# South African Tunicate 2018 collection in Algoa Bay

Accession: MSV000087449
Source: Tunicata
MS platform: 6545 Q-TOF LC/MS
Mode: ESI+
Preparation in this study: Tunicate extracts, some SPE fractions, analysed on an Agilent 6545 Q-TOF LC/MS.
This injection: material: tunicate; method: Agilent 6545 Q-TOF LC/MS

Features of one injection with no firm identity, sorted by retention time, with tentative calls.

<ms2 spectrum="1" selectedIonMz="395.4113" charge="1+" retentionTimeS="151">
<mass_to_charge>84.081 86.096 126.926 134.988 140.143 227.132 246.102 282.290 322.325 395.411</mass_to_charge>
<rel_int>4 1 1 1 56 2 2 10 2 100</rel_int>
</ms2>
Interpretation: Likely HALS: 61260-55-7, CC1(C)CC(NCCCCCCNC2CC(C)(C)NC(C)(C)C2)CC(C)(C)N1 (C24H50N4, [M+H]+). Confidence 0.73.
Possible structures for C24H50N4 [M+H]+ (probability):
  HALS: 61260-55-7, CC1(C)CC(NCCCCCCNC2CC(C)(C)NC(C)(C)C2)CC(C)(C)N1 73%
  CC1NC(C)(C)CC(NCCCCCCNC2CC(C)(C)NC(C)C2C)C1C 5%
  not listed 22%
Peaks:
  395.411 C24H51N4+ (precursor)
  282.290 C17H36N3+
  140.143 C9H18N+ (*C1CC(C)(C)NC(C)(C)C1)
  84.081 C5H10N+ tetrahydropyridinium (piperidine type)

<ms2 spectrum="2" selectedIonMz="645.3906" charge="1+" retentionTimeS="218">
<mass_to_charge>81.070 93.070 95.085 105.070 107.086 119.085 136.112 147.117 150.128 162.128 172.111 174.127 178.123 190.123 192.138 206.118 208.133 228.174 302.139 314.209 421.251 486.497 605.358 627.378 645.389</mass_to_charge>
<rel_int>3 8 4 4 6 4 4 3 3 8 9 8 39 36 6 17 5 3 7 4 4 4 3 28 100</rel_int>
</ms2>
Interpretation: Precursor loses H2O to 627.378. Low-mass fragments fit 174.127 C12H16N+, 172.111 C12H14N+, 162.128 C11H16N+, 150.128 C10H16N+, 147.117 C11H15+, 136.112 C9H14N+, 119.085 C9H11+, 107.086 C8H11+, 105.070 C8H9+, 95.085 C7H11+, 93.070 C7H9+, 81.070 C6H9+. Candidate ion formulas, none certain: C39H53N2O6+ (score 0.31, explains 97%).

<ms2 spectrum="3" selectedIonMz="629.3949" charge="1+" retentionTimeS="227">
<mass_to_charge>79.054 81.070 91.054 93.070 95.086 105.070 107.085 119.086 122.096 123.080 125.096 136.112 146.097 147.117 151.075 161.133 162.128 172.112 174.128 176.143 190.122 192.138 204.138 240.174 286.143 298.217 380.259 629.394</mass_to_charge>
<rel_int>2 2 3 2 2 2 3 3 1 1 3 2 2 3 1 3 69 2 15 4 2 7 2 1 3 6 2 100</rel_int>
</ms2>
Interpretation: Low-mass fragments fit 174.128 C12H16N+, 162.128 C11H16N+, 119.086 C9H11+.

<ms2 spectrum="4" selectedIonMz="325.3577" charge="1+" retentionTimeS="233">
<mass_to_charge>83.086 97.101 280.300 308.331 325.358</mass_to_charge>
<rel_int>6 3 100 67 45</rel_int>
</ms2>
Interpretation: Tentatively N-Oleyl-1,3-propanediamine, CCCCCCCCC=CCCCCCCCCNCCCN or a related isomer (C21H44N2, [M+H]+). Likely class: Organonitrogen compounds. Confidence 0.62.
Possible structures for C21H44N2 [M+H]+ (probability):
  N-Oleyl-1,3-propanediamine, CCCCCCCCC=CCCCCCCCCNCCCN 62%
  not listed 38%
Peaks:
  325.358 C21H45N2+ (precursor)
  308.331 C21H42N+ loss of NH3
  280.300 C19H38N+ loss of C2H7N
  83.086 C6H11+

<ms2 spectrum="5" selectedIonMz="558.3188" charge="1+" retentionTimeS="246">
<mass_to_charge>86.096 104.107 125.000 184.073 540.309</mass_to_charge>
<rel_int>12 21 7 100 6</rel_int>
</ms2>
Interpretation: A weak lead: LPC 20:5;O, C28H48NO8P, [M+H]+. Confidence 0.67.
Peaks:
  540.309 C28H47NO7P+ loss of H2O
  125.000 C2H6O4P+
  104.107 C5H14NO+
  86.096 C5H12N+

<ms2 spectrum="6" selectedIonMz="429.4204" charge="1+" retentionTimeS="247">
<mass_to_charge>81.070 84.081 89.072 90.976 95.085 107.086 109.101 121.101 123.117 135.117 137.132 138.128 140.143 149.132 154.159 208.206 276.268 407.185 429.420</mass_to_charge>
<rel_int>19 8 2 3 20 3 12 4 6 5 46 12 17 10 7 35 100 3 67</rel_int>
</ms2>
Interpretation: Tentatively CC(C)=CCNCCCCN(CC=C(C)C)CC1C(C)=CCC2C(C)(C)CCCC12C or a related isomer (C29H52N2, [M+H]+). Confidence 0.51.
Possible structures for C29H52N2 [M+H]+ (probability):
  CC(C)=CCNCCCCN(CC=C(C)C)CC1C(C)=CCC2C(C)(C)CCCC12C 19%
  CC(C)=CCCC(C)=CCCC(C)=CCNCCCCNCC=C(C)CCC=C(C)C (in silico) 10%
  not listed 71%
Peaks:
  429.420 C29H53N2+ (precursor)
  276.268 C19H34N+
  208.206 C14H26N+
  154.159 C10H20N+
  149.132 C11H17+
  140.143 C9H18N+
  138.128 C9H16N+
  137.132 C10H17+
  135.117 C10H15+
  123.117 C9H15+
  109.101 C8H13+
  95.085 C7H11+
  84.081 C5H10N+
  81.070 C6H9+

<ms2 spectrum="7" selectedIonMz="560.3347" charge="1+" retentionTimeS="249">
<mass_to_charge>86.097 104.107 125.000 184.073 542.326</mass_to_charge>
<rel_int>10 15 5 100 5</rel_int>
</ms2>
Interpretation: Likely formula C28H50NO8P ([M+H]+, ion C28H51NO8P+). Likely class: Glycerophospholipids. Confidence 0.98.
Peaks:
  542.326 C28H49NO7P+ loss of H2O
  125.000 C2H6O4P+
  104.107 C5H14NO+
  86.097 C5H12N+

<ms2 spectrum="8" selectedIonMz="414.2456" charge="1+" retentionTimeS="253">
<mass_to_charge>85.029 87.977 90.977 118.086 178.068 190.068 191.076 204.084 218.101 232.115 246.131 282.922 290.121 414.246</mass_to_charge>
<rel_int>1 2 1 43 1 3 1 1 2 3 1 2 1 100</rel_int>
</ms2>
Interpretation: Low-mass fragments fit 118.086 C5H12NO2+. Candidate ion formulas, none certain: C25H36NO2S+ (score 0.21, explains 74%).

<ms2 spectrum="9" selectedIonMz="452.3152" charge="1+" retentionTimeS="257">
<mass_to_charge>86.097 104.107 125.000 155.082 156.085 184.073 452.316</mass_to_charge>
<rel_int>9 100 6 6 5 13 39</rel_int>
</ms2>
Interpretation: Likely formula C22H46NO6P ([M+H]+, ion C22H47NO6P+). Likely class: Glycerophospholipids. Confidence 0.79.
Peaks:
  452.316 C22H47NO6P+ (precursor)
  125.000 C2H6O4P+
  104.107 C5H14NO+
  86.097 C5H12N+

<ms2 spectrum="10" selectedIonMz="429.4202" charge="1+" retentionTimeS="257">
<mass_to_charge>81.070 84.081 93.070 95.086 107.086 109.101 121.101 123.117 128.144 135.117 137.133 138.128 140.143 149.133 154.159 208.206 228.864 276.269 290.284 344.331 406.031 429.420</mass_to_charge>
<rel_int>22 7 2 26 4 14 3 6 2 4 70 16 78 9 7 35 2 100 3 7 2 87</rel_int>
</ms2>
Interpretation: Tentatively CC(C)=CCNCCCCN(CC=C(C)C)CC1C(C)=CCC2C(C)(C)CCCC12C or a related isomer (C29H52N2, [M+H]+). Confidence 0.51.
Possible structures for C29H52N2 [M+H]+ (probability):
  CC(C)=CCNCCCCN(CC=C(C)C)CC1C(C)=CCC2C(C)(C)CCCC12C 19%
  CC(C)=CCCC(C)=CCCC(C)=CCNCCCCNCC=C(C)CCC=C(C)C (in silico) 10%
  not listed 71%
Peaks:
  429.420 C29H53N2+ (precursor)
  344.331 C24H42N+ loss of C5H11N
  276.269 C19H34N+
  208.206 C14H26N+
  154.159 C10H20N+
  149.133 C11H17+
  140.143 C9H18N+
  138.128 C9H16N+
  137.133 C10H17+
  123.117 C9H15+
  109.101 C8H13+
  95.086 C7H11+
  84.081 C5H10N+
  81.070 C6H9+

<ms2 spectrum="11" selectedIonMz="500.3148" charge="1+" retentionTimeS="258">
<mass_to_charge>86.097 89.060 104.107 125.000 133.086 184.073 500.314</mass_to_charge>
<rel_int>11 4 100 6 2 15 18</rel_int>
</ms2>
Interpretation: Ion formula C26H47NO6P+; adduct and structure open. Likely class: Glycerophospholipids. Confidence 0.97.
Peaks:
  500.314 C26H47NO6P+ (precursor)
  125.000 C2H6O4P+
  104.107 C5H14NO+
  86.097 C5H12N+

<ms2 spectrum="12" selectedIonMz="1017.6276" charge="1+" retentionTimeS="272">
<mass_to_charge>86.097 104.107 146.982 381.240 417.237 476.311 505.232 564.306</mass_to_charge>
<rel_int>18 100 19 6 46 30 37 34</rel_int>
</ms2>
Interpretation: Low-mass fragments fit 104.107 C5H14NO+, 86.097 C5H12N+. Commonly read as 104.107 (choline), though other structures fit.

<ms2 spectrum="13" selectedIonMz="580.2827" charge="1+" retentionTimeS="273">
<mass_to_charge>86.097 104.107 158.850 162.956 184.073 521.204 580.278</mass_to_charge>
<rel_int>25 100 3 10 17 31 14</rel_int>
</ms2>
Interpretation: A weak lead: LPC 20:5, C28H48NO7P, [M+K]+. Confidence 0.59.
Peaks:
  580.278 C28H48KNO7P+ (precursor)
  521.204 C25H39KO7P+ loss of C3H9N
  162.956 C2H5KO4P+
  104.107 C5H14NO+
  86.097 C5H12N+

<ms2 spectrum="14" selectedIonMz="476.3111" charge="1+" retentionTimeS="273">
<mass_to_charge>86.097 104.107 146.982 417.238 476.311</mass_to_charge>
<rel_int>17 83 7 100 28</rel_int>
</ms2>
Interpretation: Likely the lipid LPC O-14:0 (C22H48NO6P, [M+Na]+). Confidence 0.83.
Peaks:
  476.311 C22H48NNaO6P+ (precursor)
  417.238 C19H39NaO6P+ loss of C3H9N
  146.982 C2H5NaO4P+
  104.107 C5H14NO+
  86.097 C5H12N+

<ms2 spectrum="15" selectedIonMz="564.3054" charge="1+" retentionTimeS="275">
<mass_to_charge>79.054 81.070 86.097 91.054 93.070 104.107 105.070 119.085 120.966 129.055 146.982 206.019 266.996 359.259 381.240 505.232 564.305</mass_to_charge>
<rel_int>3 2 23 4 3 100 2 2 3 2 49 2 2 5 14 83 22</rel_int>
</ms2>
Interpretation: A weak lead: LPC 20:5, C28H48NO7P, [M+Na]+. A better scan would help confirm this. Confidence 0.50.
Peaks:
  564.305 C28H48NNaO7P+ (precursor)
  505.232 C25H39NaO7P+ loss of C3H9N
  359.259 C23H35O3+
  146.982 C2H5NaO4P+
  104.107 C5H14NO+
  86.097 C5H12N+
